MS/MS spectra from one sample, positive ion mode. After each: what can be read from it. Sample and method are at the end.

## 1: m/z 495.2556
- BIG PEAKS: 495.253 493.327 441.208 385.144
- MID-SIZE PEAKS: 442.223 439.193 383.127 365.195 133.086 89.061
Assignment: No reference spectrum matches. No formula scored well. Precursor loses C4H8 to 439.193. Fragments with one fitting formula: 89.061 C4H9O2+. Possible markers: 89.061 (polyethylene glycol unit). tR 8.1 min.

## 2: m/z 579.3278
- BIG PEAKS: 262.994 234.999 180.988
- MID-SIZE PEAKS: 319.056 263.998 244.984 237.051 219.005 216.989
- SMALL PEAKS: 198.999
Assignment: Best ion formula, uncertain: C28H52O10P+. tR 8.2 min.
Fragment ions: 180.988 C4H6O6P+ | 198.999 C4H8O7P+ | 216.989 C7H6O6P+ | 219.005 C7H8O6P+ | 234.999 C7H8O7P+ | 237.051 C8H14O6P+ | 244.984 C8H6O7P+ | 262.994 C8H8O8P+

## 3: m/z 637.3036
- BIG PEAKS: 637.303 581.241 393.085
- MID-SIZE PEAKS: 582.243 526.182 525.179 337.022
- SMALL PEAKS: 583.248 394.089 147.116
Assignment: Best ion formula, uncertain: C33H51O8P2+. tR 8.3 min.
Chance of each structure for C33H50O8P2 [M+H]+: 0.47 CC(C)(C)c1ccc(OP2(=O)OCC3(CO2)COP(=O)(Oc2ccc(C(C)(C)C)cc2C(C)(C)C)OC3)c(C(C)(C)C)c1 | 0.53 something else
Fragment ions: 147.116 C11H15+ | 393.085 C15H23O8P2+ | 525.179 C25H35O8P2+ | 581.241 C29H43O8P2+ (loss of C4H8) | 637.303 C33H51O8P2+ (precursor)

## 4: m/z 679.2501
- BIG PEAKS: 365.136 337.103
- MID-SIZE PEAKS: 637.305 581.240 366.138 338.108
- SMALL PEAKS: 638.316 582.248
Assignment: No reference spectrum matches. Ranked ion formulas (unconfirmed): C29H43O18+ 0.08. tR 8.3 min.

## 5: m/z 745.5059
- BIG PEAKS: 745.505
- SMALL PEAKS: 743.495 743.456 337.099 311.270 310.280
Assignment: Best ion formula, uncertain: C38H74NaO12+. Another ion of the same compound would help confirm this. tR 8.4 min.

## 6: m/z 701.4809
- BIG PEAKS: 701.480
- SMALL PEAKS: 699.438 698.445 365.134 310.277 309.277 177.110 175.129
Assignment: Best ion formula, uncertain: C36H70NaO11+. A better scan would help confirm this. tR 8.4 min.

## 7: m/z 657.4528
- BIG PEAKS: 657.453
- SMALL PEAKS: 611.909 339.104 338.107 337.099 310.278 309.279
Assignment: Best ion formula, uncertain: C34H66NaO10+. A better scan would help confirm this. tR 8.5 min.

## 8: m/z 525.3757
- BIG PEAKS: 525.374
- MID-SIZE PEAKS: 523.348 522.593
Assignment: The ion is C28H54NaO7+. A better scan would help confirm this. tR 8.6 min.

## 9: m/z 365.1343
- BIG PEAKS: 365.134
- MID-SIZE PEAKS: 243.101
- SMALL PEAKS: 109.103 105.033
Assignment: Best ion formula, uncertain: C20H22NaO5+. A better scan would help confirm this. tR 8.7 min.

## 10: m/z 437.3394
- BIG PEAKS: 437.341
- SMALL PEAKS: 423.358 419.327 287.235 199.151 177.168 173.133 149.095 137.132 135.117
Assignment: Best ion formula, uncertain: C30H45O2+. tR 8.9 min.
Chance of each structure for C30H44O2 [M+H]+: 0.06 CC1CCC2(C)CCC3(C)C(=CC(=O)C4C5(C)C=CC(=O)C(C)(C)C5CCC43C)C2C1C (in silico) | 0.05 CC1(C)CCC2(C)CCC3(C)C(=CC(=O)C4C5(C)C=CC(=O)C(C)(C)C5CCC43C)C2C1 (in silico) | 0.03 CC1(C)CCC2(C)CCC3(C)C(C(=O)C=C4C5(C)C=CC(=O)C(C)(C)C5CCC43C)C2C1 | 0.86 something else
Fragment ions: 135.117 C10H15+ | 137.132 C10H17+ | 149.095 C10H13O+ | 173.133 C13H17+ | 287.235 C20H31O+ | 419.327 C30H43O+ (loss of H2O) | 437.341 C30H45O2+ (precursor)

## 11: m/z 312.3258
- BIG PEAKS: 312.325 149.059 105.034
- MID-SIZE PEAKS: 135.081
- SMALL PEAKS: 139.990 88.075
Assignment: The ion is C20H42NO+. A better scan would help confirm this. tR 8.9 min.

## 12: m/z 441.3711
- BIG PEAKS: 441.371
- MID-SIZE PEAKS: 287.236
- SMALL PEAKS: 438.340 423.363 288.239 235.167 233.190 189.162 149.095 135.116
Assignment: Likely 11-oxo-alpha-amyrin, CC1CCC2(C)CCC3(C)C(=CC(=O)C4C5(C)CCC(O)C(C)(C)C5CCC43C)C2C1C (C30H48O2, [M+H]+). Likely class: Prenol lipids. tR 8.9 min.
Chance of each structure for C30H48O2 [M+H]+: 0.70 11-oxo-alpha-amyrin, CC1CCC2(C)CCC3(C)C(=CC(=O)C4C5(C)CCC(O)C(C)(C)C5CCC43C)C2C1C | 0.16 11-oxo-beta-amyrin, CC1(C)CCC2(C)CCC3(C)C(=CC(=O)C4C5(C)CCC(O)C(C)(C)C5CCC43C)C2C1 | 0.14 something else
Fragment ions: 135.116 C10H15+ | 149.095 C10H13O+ | 189.162 C14H21+ | 233.190 C16H25O+ | 235.167 C15H23O2+ | 287.236 C20H31O+ | 423.363 C30H47O+ (loss of H2O) | 441.371 C30H49O2+ (precursor)

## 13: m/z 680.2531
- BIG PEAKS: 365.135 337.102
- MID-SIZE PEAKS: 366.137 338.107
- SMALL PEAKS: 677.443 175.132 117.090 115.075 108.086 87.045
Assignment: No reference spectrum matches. Ranked ion formulas (unconfirmed): C32H42NO15+ 0.13. tR 9.0 min.

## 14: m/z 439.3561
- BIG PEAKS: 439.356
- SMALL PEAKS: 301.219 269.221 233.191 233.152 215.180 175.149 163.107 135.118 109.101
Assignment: Best ion formula, uncertain: C30H47O2+. tR 9.1 min.
Fragment ions: 109.101 C8H13+ | 135.118 C10H15+ | 175.149 C13H19+ | 215.180 C16H23+ | 233.152 C15H21O2+ | 233.191 C16H25O+ | 301.219 C20H29O2+ | 439.356 C30H47O2+ (precursor)

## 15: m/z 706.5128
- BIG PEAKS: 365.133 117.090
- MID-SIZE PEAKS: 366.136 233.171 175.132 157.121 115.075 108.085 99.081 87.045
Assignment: Best ion formula, uncertain: C41H73NO6P+. Another ion of the same compound would help confirm this. tR 9.2 min.

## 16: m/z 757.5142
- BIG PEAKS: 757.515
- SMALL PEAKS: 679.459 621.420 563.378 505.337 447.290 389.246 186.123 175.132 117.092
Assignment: Best ion formula, uncertain: C43H75NaO7P+. Another ion of the same compound would help confirm this. tR 9.4 min.
Fragment ions: 117.092 C6H13O2+ | 175.132 C9H19O3+ | 505.337 C28H51NaO4P+ | 757.515 C43H75NaO7P+ (precursor)

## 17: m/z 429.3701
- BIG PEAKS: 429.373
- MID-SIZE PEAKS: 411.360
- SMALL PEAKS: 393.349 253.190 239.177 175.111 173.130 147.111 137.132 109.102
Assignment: The ion is C29H49O2+. Likely class: Steroids and steroid derivatives. A better scan would help confirm this. tR 9.4 min.
Chance of each structure for C29H48O2 [M+H]+: 0.15 6alpha-hydroxystigmast-4-en-3-one, CCC(CCC(C)C1CCC2C3CC(O)C4=CC(=O)CCC4(C)C3CCC12C)C(C)C | 0.13 CCC(CCC(C)C1CCC2C3C(=O)C=C4CC(O)CCC4(C)C3CCC12C)C(C)C | 0.10 1alpha-Hydroxyvitamin D5, C=C1C(=CC=C2CCCC3(C)C2CCC3C(C)CCC(CC)C(C)C)CC(O)CC1O | 0.03 CC(C)C(CCO)CCC(C)C1CCC2C3C(=O)C=C4CCCCC4(C)C3CCC12C | 0.59 something else
Fragment ions: 109.102 C8H13+ | 137.132 C10H17+ | 175.111 C12H15O+ | 393.349 C29H45+ (loss of 2 H2O) | 411.360 C29H47O+ (loss of H2O) | 429.373 C29H49O2+ (precursor)

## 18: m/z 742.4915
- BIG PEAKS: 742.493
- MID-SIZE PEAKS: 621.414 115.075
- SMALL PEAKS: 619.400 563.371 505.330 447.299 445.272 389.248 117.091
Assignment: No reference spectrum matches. Ranked ion formulas (unconfirmed): C43H68NO9+ 0.18. tR 9.5 min.

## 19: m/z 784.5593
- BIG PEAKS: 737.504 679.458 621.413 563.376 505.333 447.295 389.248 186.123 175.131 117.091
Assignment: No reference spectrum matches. No formula scored well. tR 9.6 min.

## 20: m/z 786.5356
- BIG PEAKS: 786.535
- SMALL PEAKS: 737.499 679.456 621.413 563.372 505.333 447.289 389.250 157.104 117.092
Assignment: Tentatively the lipid PC O-36:6 (C44H78NO7P, [M+Na]+). Another ion of the same compound would help confirm this. tR 9.6 min.
Fragment ions: 117.092 C6H13O2+ | 786.535 C44H78NNaO7P+ (precursor)

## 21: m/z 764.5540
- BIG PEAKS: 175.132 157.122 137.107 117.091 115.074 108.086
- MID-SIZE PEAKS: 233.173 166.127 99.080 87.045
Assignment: Tentatively the lipid PC O-36:6 (C44H78NO7P, [M+H]+). A better scan would help confirm this. tR 9.6 min.
Fragment ions: 87.045 C4H7O2+ | 99.080 C6H11O+ | 115.074 C6H11O2+ | 117.091 C6H13O2+ | 157.122 C9H17O2+ | 175.132 C9H19O3+ | 233.173 C12H25O4+

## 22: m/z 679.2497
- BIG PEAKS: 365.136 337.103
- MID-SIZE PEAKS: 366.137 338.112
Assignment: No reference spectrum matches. Ranked ion formulas (unconfirmed): C29H43O18+ 0.09. tR 9.7 min.

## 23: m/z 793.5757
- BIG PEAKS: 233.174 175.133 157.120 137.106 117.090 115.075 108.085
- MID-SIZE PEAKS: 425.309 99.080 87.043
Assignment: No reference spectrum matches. No formula scored well. Fragments with one fitting formula: 87.043 C4H7O2+. tR 9.8 min.

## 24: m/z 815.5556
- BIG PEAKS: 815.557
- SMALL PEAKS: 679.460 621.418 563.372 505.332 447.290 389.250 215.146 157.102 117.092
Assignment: Best ion formula, uncertain: C46H81NaO8P+. Another ion of the same compound would help confirm this. tR 9.8 min.
Fragment ions: 117.092 C6H13O2+ | 157.102 C12H13+ | 215.146 C15H19O+ | 815.557 C46H81NaO8P+ (precursor)

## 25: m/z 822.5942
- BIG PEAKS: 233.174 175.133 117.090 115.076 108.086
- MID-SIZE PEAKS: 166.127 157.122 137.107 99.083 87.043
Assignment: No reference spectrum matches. No formula scored well. Fragments with one fitting formula: 87.043 C4H7O2+. tR 10.0 min.

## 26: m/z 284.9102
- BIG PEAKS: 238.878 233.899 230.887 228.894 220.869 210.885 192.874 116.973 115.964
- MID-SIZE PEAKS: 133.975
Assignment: Reads as inorganic or metal-containing ion. tR 10.4 min.

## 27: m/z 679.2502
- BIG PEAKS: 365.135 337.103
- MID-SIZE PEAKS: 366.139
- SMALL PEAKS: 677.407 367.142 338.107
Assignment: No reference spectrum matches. Ranked ion formulas (unconfirmed): C29H43O18+ 0.14; C40H39O10+ 0.10. tR 10.5 min.

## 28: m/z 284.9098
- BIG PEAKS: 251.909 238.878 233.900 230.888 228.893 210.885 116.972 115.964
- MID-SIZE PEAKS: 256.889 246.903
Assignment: Reads as inorganic or metal-containing ion. tR 10.9 min.

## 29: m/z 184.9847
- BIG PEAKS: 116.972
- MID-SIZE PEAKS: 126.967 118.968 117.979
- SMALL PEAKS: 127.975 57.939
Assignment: Reads as inorganic or metal-containing ion. tR 11.2 min.

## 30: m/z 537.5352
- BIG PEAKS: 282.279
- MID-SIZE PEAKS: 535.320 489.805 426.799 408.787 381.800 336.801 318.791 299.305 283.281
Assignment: [M+H]+ of C34H68N2O2; a weak lead is N-[2-(hexadecanoylamino)ethyl]hexadecanamide, CCCCCCCCCCCCCCCC(=O)NCCNC(=O)CCCCCCCCCCCCCCC or something close to it. Some main peaks are unassigned, so the spectrum may be mixed. tR 11.3 min.

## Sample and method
Sample origin: Homo sapiens
Acquired on: maXis
Study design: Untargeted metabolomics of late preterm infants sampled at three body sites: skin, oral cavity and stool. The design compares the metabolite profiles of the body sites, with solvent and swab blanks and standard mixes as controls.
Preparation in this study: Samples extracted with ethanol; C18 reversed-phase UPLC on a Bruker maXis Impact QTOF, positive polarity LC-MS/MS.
Sample: material: skin swab; method: C18 RP-UPLC maXis Impact positive mode; clinical group: healthy late preterm infant
Keywords: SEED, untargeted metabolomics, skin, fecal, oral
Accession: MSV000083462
